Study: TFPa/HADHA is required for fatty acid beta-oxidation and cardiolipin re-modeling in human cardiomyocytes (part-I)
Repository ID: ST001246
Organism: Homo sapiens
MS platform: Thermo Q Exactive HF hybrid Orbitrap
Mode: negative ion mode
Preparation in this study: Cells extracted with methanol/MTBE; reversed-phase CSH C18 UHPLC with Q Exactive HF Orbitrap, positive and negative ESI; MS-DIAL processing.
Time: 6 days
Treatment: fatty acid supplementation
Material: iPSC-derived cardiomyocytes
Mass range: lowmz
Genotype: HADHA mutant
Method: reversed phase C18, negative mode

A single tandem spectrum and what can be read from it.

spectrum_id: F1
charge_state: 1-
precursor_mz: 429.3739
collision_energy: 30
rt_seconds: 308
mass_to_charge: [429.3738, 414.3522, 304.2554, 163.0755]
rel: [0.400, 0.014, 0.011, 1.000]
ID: [M-H]- of C29H50O2; probably alpha-Tocopherol, Cc1c(C)c2c(c(C)c1O)CCC(C)(CCCC(C)CCCC(C)CCCC(C)C)O2 or a near isomer. A better scan would help confirm this.
Candidates for C29H50O2 [M-H]-, with the chance of each: alpha-Tocopherol, Cc1c(C)c2c(c(C)c1O)CCC(C)(CCCC(C)CCCC(C)CCCC(C)C)O2: 39%; Cc1c(C)c2c(c(C)c1O)CC(CCCC(C)CCCC(C)CCCC(C)C)C(C)O2: 8%; Cc1c(C)c2c(c(C)c1O)OCC(C)(CCCC(C)CCCC(C)CCCC(C)C)C2: 5%; 2-hexadecyl-2,5,7,8-tetramethyl-3,4-dihydrochromen-6-ol, CCCCCCCCCCCCCCCCC1(C)CCc2c(C)c(O)c(C)c(C)c2O1: 5%; Cc1c(C)c2c(c(C)c1O)CCC(C)(CCCC(C)CC(C)CCCCCC(C)C)O2: 3%; not listed: 40%
Fragment ions: 163.0755 = C10H11O2-; 429.3738 = precursor
